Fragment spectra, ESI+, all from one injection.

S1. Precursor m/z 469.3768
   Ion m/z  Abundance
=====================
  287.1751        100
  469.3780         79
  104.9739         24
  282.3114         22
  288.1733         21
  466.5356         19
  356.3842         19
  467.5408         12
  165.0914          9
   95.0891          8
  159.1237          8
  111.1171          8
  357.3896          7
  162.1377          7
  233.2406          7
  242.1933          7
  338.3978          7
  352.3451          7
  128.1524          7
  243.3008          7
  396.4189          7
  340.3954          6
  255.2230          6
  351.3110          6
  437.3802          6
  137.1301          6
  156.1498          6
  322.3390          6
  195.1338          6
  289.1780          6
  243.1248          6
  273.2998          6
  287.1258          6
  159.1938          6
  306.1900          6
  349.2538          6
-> By mass alone: 159.1237 C6H15N4O+, 111.1171 C8H15+. Tentative formulas, best first: C26H55NaO3P+ (score 0.08, explains 36%). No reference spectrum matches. RT = 9.5 min

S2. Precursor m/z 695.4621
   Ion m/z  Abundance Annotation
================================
  575.5034        100 C35H68NaO4+
  597.4849         52 C37H66NaO4+ loss of H3PO4
  576.5052         26
  599.4977         22
  598.4852         21
  695.4562         19
  120.9672         17
  149.1316         13
  193.1572         12 C11H22NaO+
  597.4251         11 C32H63NaO6P+ loss of C5H6O2
  149.0982         11
  313.2789         10
  176.9973          9
  123.1124          9
  321.0996          9
  118.0537          8
  245.2224          7
  121.9719          7
  177.1557          7
  193.0938          6
  209.1272          6
  192.1024          6
  255.1824          6
  337.2742          6
  111.1148          6
  577.5122          6
  194.1585          6
  291.2391          6
  367.3896          6
  161.1351          5
   95.0904          5
  207.1657          5
  221.1578          5
  440.2366          5
  601.4991          5
  192.1552          5
-> C37H69NaO8P+; most likely C37H69O8P as [M+Na]+. No structure assigned. Likely class: Glycerophospholipids. RT = 9.4 min

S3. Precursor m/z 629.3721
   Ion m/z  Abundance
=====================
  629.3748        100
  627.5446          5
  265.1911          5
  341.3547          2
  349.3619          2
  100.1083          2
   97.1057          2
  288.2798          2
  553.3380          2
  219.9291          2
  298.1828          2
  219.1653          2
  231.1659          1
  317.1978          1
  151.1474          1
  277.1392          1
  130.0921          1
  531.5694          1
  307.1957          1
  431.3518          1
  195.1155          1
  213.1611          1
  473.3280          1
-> Ion formula probably C38H55NaO4P+. Another ion of the same compound would help confirm this. RT = 9.6 min

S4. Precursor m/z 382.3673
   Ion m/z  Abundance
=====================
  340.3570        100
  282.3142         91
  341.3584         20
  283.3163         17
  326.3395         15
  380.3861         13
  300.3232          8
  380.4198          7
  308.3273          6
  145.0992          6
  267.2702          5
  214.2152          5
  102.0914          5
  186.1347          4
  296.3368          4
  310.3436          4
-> The ion is C24H48NO2+. This scan alone may not settle the call. RT = 9.3 min

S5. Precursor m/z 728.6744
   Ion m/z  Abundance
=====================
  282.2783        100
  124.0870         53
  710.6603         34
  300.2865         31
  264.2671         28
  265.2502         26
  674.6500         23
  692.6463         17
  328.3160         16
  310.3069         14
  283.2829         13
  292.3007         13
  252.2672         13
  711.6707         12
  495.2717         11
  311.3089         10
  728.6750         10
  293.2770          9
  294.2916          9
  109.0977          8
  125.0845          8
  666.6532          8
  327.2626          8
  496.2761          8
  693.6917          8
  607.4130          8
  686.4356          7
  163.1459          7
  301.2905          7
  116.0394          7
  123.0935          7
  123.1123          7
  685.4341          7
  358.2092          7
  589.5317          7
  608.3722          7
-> Ion formula probably C44H90NO6+. This scan alone may not settle the call. RT = 9.5 min

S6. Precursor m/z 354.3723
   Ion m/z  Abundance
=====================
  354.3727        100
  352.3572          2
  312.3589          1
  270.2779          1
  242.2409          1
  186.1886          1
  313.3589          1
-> The ion is C23H48NO+. This scan alone may not settle the call. RT = 9.3 min

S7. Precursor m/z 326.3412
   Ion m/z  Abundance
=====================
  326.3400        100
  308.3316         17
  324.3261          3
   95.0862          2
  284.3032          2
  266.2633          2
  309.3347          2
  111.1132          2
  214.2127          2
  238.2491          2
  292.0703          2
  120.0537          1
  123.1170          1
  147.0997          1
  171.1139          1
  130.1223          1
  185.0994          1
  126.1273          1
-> Losses from the precursor: H2O to 308.3316. Tentative formulas, best first: C21H44NO+ (score 0.96, explains 44%). The first would be C21H43NO as [M+H]+. Assuming C21H44NO+: main product ions: 308.3316 C21H42N+, 130.1223 C7H16NO+, 126.1273 C8H16N+, 123.1170 C9H15+, 95.0862 C7H11+. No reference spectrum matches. RT = 9.2 min

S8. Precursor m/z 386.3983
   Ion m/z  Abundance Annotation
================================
  300.3250        100
  284.3313         96 C19H42N+
  282.3148         94 C19H40N+
  368.3879         21 C24H50NO+ loss of H2O
  285.3336         20
  301.3288         18
  283.3186         15
  369.3918          7
  338.3769          6
  286.3385          5
  386.3952          4
-> C24H52NO2+; most likely C24H51NO2 as [M+H]+. No structure assigned. RT = 9.3 min

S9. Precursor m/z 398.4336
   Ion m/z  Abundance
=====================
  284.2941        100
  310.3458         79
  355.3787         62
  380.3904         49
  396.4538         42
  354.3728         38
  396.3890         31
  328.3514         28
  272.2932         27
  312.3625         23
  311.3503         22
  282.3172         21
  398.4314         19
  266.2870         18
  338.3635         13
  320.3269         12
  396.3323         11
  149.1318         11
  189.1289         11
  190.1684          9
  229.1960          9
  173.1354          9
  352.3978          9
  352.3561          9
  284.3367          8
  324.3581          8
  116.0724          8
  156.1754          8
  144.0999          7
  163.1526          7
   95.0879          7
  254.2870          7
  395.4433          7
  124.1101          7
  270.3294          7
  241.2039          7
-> Ion formula probably C26H56NO+. This scan alone may not settle the call. RT = 9.3 min

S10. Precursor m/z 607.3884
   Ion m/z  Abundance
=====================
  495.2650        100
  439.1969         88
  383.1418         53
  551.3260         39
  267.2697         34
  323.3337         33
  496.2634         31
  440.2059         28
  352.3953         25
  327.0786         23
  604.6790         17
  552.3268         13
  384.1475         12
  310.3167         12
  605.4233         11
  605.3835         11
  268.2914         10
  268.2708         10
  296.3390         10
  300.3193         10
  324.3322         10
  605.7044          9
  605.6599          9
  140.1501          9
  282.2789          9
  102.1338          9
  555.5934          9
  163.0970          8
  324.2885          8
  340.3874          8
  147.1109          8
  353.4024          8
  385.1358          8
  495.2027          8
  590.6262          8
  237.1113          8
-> Ion formula probably C38H56O4P+. RT = 9.6 min

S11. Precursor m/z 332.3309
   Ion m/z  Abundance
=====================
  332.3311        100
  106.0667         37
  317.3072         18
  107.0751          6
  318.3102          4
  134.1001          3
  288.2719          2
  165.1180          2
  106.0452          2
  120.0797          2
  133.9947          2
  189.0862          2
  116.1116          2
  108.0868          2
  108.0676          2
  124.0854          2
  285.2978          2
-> The ion is C23H42N+. This scan alone may not settle the call. RT = 9.2 min

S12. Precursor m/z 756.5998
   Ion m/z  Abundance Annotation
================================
  276.2682        100 C19H34N+
  277.2701         21
  300.2876         15
  558.5207         13
  396.3494         12 C24H46NO3+
  294.2784         12 C19H36NO+
  653.4042         10
  259.2423         10  C19H31+
  597.3405          9
  576.5344          9 C37H70NO3+
  260.2465          7
  654.4054          7
  133.1036          6
  282.2757          5
  560.5460          5
  276.2226          5
  184.0708          5
  559.5302          5 C34H71O5+
  247.2453          5
  119.0843          4
  264.2679          4 C18H34N+
-> Ion formula probably C43H82NO9+. Another ion of the same compound would help confirm this. RT = 9.2 min

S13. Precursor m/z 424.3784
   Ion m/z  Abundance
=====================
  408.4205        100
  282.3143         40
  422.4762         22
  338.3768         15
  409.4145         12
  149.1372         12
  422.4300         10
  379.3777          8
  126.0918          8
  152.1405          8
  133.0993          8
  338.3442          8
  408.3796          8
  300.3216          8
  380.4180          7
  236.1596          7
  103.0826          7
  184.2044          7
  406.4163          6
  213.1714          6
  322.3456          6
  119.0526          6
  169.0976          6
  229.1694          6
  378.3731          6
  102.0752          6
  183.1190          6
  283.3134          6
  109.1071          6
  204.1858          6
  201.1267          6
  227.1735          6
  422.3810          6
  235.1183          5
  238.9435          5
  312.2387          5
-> Ion formula probably C26H50NO3+. Some main peaks are unassigned, so the spectrum may be mixed. RT = 9.3 min

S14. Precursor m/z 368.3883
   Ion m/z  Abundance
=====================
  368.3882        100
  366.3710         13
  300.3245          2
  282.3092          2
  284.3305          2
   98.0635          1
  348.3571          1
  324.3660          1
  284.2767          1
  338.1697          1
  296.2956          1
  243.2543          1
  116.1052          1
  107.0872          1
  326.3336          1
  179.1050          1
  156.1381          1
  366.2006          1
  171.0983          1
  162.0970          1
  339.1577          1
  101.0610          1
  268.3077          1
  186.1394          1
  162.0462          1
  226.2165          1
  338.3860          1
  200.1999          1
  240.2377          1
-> The ion is C24H50NO+. This scan alone may not settle the call. RT = 9.3 min

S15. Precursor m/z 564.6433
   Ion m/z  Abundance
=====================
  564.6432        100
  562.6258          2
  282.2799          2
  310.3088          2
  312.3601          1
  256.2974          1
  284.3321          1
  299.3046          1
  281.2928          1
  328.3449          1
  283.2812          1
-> The ion is C39H82N+. This scan alone may not settle the call. RT = 9.4 min

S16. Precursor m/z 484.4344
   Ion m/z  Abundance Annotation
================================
  142.1231        100 C8H16NO+
  328.3549         53
  481.5508         44
  311.2938         40 C20H39O2+
  174.1492         27 C9H20NO2+
  482.3534         19
  312.2941         15
  329.3612         14
  310.3438         12
  482.5623         10
  143.1264          8
  481.3698          8
  145.0568          7
  482.4755          7
  482.4129          6
  215.1714          6
  356.3943          6
  158.1564          6
  236.1529          6
  201.1230          5
  385.3561          5
   95.0927          5
  398.3790          5 C28H48N+ loss of CH10O4
  211.1576          5
  205.1960          5  C15H25+
  111.1176          5   C8H15+
  144.1030          5 C7H14NO2+
  384.3463          5 C23H46NO3+
  145.0973          5
  245.2231          4
  319.2288          4
  147.1202          4
  118.0865          4 C5H12NO2+
  166.1701          4
  123.1137          4
  114.1317          4
-> Ion formula probably C29H58NO4+. RT = 9.2 min

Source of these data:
Acquired on: maXis
Study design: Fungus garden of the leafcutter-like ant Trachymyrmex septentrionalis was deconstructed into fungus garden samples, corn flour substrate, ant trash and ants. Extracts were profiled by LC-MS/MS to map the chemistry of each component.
Run details: run type: blank; method: C18 reversed phase, ESI positive, maXis Q-TOF
Project: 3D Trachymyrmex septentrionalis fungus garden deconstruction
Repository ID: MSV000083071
